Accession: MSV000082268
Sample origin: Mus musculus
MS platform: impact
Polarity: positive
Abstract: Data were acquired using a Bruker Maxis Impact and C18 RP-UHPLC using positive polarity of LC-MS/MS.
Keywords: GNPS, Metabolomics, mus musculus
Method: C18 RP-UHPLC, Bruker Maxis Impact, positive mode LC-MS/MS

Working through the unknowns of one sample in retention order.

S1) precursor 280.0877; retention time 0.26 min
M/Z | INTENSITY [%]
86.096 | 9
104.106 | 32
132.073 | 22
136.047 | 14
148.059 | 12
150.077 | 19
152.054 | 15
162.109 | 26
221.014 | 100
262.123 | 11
Losses from the precursor: C3H9N to 221.014.

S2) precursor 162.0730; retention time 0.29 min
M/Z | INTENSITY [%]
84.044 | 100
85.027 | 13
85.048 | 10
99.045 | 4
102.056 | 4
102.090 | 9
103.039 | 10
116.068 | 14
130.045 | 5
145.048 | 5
Losses from the precursor: CH2O2 to 116.068.

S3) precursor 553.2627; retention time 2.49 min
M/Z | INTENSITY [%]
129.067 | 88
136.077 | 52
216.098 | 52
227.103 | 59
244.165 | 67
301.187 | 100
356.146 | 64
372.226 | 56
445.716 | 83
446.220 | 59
Unknown.
